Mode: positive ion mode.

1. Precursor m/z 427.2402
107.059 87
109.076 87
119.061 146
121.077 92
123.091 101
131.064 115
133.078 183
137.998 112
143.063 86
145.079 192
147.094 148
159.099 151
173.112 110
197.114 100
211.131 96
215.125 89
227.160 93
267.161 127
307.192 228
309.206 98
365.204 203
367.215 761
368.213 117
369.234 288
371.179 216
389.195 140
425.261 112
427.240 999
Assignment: Fragments with one fitting formula: 123.091 C7H11N2+, 119.061 C7H7N2+, 109.076 C6H9N2+. No formula scored well. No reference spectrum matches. It comes off at 350 s.

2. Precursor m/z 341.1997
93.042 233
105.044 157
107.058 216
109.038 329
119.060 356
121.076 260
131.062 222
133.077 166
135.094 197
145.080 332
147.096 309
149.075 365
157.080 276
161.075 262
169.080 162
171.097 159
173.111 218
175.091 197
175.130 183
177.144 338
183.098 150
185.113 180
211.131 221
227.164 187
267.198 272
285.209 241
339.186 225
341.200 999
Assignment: Neutral losses: C2H2O3 to 267.198. Fragments with one fitting formula: 119.060 C7H7N2+. No formula scored well. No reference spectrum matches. It comes off at 352 s.

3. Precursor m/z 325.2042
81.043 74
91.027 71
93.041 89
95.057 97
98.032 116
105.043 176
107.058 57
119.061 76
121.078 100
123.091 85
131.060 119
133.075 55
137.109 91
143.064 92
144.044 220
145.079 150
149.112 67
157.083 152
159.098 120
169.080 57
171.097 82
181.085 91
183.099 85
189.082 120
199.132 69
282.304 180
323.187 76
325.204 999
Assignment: Fragments with one fitting formula: 119.061 C7H7N2+. No formula scored well. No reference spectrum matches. It comes off at 353 s.

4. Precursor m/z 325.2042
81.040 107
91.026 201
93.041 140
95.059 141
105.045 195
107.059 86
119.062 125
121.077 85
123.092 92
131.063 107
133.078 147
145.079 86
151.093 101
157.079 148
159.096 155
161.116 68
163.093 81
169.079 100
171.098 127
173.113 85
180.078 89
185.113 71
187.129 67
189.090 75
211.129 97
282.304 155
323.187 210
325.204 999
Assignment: Fragments with one fitting formula: 123.092 C7H11N2+, 105.045 C6H5N2+. No formula scored well. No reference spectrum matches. It comes off at 354 s.

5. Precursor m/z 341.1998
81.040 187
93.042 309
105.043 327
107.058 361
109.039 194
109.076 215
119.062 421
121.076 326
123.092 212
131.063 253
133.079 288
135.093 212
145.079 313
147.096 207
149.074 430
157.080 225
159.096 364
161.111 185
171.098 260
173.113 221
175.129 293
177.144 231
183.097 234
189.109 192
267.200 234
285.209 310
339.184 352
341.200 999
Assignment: Fragments with one fitting formula: 109.076 C6H9N2+, 109.039 C5H5N2O+. No formula scored well. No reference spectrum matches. It comes off at 357 s.

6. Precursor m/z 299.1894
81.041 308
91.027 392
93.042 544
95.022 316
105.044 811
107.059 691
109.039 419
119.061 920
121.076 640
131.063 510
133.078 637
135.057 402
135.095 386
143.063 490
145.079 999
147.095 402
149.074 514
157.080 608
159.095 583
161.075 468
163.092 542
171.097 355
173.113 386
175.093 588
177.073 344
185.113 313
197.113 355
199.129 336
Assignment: Fragments with one fitting formula: 109.039 C5H5N2O+. No formula scored well. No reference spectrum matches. It comes off at 357 s.

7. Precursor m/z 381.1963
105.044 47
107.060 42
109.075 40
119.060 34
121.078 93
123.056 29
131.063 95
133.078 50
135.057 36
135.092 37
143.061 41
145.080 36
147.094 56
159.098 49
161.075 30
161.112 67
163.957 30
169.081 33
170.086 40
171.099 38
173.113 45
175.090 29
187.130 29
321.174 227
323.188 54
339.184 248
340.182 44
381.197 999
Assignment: Neutral losses: C2H2O to 339.184, C2H4O2 to 321.174. Fragments with one fitting formula: 123.056 C6H7N2O+, 119.060 C7H7N2+, 105.044 C6H5N2+. No formula scored well. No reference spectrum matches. It comes off at 357 s.

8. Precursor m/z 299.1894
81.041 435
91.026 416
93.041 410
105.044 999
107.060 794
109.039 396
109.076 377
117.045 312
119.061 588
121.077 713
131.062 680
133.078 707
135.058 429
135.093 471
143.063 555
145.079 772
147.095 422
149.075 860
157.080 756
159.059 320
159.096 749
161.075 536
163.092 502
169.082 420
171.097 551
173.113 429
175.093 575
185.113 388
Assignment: Fragments with one fitting formula: 109.076 C6H9N2+, 109.039 C5H5N2O+. No formula scored well. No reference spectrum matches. It comes off at 358 s.

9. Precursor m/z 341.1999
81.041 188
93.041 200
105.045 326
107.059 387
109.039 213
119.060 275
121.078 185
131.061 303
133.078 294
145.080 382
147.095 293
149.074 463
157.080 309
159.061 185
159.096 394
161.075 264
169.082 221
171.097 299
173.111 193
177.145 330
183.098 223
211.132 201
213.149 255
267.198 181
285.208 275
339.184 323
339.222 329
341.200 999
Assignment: Fragments with one fitting formula: 109.039 C5H5N2O+, 105.045 C6H5N2+. No formula scored well. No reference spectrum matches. It comes off at 358 s.

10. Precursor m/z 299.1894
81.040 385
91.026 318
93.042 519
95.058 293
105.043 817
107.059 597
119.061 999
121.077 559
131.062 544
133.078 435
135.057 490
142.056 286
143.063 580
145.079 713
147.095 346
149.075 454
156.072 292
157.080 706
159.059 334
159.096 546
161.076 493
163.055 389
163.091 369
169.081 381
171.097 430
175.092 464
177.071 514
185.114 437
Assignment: No formula scored well. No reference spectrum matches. It comes off at 361 s.

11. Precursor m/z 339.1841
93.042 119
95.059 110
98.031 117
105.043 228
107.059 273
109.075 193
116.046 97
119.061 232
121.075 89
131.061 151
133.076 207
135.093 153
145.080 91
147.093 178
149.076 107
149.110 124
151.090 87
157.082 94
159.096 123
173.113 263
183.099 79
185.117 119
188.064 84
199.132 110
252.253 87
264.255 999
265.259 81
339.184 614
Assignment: No formula scored well. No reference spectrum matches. It comes off at 361 s.

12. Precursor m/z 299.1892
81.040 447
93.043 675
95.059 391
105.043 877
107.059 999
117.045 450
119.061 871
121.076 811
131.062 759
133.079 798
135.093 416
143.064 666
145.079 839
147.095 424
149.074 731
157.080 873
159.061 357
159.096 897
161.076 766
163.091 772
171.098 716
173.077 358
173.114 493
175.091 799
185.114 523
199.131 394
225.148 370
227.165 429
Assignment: No formula scored well. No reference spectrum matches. It comes off at 363 s.

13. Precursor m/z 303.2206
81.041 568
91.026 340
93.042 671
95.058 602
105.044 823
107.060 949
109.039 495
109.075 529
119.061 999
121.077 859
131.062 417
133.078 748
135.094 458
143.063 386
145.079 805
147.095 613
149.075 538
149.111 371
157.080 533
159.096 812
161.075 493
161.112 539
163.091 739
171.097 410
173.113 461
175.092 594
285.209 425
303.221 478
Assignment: Neutral losses: H2O to 285.209. No formula scored well. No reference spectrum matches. It comes off at 367 s.

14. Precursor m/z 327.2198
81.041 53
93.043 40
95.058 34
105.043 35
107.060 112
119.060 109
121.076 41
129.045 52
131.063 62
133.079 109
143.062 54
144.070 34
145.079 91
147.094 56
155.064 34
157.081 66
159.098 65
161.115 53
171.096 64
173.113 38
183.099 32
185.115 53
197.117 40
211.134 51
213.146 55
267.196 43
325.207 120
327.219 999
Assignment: Fragments with one fitting formula: 129.045 C8H5N2+, 119.060 C7H7N2+, 107.060 C6H7N2+. No formula scored well. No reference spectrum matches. It comes off at 370 s.

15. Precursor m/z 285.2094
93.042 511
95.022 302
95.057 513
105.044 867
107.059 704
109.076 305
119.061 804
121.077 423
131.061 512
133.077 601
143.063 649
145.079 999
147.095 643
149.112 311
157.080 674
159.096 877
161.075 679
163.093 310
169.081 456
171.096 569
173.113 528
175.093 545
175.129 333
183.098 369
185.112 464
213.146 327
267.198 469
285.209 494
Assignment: Neutral losses: H2O to 267.198. Fragments with one fitting formula: 119.061 C7H7N2+, 109.076 C6H9N2+. No formula scored well. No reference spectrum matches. It comes off at 371 s.

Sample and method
Species: Sarcophyton glaucum
Acquired on: maXis
Preparation in this study: Dried coral extracted with dichloromethane-methanol (1:1); internal standard added; reverse-phase C18 LC, ESI positive, maXis QTOF.
Run details: genotype: clade D; extract: dichloromethane-methanol (1:1); material: soft coral tissue, dried; method: C18 reverse phase, ESI positive, maXis; latitude and longitude as deposited: 7.21 N, 134.38 E
Title: Sarcophyton coral samples from Palau
Repository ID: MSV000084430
